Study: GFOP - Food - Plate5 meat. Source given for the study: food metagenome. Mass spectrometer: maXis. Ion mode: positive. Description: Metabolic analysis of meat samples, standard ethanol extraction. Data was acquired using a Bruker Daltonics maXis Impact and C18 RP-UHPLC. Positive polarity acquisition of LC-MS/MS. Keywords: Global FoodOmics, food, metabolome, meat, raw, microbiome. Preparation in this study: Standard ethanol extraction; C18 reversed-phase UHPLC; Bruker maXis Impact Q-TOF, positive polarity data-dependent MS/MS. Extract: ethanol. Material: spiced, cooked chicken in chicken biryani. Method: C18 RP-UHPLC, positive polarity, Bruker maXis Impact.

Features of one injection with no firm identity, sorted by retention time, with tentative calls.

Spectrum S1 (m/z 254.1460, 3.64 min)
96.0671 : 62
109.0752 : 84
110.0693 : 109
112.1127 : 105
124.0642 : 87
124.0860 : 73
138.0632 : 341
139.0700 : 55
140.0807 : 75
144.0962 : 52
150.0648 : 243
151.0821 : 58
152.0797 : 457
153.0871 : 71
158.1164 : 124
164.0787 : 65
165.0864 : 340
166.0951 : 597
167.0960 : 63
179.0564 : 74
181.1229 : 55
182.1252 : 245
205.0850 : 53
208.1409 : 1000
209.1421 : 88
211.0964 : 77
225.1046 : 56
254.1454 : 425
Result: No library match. No confident formula. Neutral losses: CH2O2 to 208.1409. Low-mass fragments fit 112.1127 C7H14N+.

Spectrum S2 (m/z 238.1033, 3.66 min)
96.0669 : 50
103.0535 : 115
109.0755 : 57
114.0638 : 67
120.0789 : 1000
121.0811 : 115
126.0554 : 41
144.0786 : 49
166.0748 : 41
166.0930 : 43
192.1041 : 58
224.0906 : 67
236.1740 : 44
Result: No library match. No confident formula.

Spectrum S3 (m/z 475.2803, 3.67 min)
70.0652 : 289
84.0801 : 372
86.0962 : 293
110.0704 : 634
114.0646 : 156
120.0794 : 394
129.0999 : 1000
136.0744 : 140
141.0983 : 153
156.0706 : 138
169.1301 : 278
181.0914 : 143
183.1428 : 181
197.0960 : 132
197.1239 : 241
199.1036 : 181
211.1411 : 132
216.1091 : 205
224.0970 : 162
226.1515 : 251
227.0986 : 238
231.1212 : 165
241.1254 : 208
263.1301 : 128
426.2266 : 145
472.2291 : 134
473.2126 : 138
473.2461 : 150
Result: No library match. No confident formula. Low-mass fragments fit 114.0646 C4H8N3O+, 86.0962 C5H12N+, 84.0801 C5H10N+, 70.0652 C4H8N+. Often a marker: 86.0962 (leucine or isoleucine immonium), 84.0801 (lysine or pipecolate immonium), 70.0652 (proline immonium); isomers are possible.

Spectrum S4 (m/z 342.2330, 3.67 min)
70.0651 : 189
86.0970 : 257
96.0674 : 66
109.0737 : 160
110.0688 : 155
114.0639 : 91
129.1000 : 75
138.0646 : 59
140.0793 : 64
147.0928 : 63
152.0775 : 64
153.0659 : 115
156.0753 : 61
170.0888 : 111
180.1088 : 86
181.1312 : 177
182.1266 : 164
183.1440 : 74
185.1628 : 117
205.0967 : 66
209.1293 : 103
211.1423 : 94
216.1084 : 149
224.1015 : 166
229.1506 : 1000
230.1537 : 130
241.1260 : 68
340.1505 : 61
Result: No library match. No confident formula. Low-mass fragments fit 86.0970 C5H12N+, 70.0651 C4H8N+. Often a marker: 86.0970 (leucine or isoleucine immonium), 70.0651 (proline immonium); isomers are possible.

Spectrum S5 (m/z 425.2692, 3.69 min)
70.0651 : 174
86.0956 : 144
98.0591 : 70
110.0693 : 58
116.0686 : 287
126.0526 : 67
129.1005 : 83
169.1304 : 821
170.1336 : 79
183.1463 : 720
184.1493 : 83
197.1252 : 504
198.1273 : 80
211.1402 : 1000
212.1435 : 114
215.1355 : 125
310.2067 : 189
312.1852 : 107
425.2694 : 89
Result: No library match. No confident formula. Low-mass fragments fit 86.0956 C5H12N+, 70.0651 C4H8N+. Often a marker: 70.0651 (proline immonium); isomers are possible.

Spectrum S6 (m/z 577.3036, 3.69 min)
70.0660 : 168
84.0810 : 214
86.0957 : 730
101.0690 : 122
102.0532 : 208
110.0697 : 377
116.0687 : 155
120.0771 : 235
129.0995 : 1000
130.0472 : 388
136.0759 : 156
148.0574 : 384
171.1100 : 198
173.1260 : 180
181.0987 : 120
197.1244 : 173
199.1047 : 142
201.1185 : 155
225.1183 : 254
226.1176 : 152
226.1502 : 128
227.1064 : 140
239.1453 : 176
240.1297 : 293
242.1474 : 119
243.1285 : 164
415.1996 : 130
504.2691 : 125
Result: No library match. No confident formula. Low-mass fragments fit 136.0759 C8H10NO+, 102.0532 C4H8NO2+, 86.0957 C5H12N+, 84.0810 C5H10N+, 70.0660 C4H8N+. Often a marker: 136.0759 (tyrosine immonium), 86.0957 (leucine or isoleucine immonium), 84.0810 (lysine or pipecolate immonium); isomers are possible.

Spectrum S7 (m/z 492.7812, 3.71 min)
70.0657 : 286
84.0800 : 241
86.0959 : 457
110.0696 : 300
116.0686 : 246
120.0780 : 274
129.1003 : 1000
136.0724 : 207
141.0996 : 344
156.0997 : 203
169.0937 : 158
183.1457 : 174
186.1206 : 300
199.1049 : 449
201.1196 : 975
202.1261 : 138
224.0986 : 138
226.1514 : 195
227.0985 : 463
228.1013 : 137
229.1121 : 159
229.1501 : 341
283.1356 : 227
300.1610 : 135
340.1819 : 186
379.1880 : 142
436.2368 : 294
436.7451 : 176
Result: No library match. No confident formula. Low-mass fragments fit 86.0959 C5H12N+, 84.0800 C5H10N+, 70.0657 C4H8N+. Often a marker: 86.0959 (leucine or isoleucine immonium), 84.0800 (lysine or pipecolate immonium), 70.0657 (proline immonium); isomers are possible.

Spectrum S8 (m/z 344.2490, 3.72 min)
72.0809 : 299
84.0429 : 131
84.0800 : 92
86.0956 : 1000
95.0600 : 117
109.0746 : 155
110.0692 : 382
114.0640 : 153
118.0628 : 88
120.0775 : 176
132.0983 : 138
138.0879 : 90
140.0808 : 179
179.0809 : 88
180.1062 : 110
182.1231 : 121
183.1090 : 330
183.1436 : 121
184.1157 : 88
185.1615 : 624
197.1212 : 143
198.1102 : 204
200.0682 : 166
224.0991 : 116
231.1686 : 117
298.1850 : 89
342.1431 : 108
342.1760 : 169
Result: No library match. No confident formula. Low-mass fragments fit 95.0600 C5H7N2+, 86.0956 C5H12N+, 84.0800 C5H10N+, 72.0809 C4H10N+.
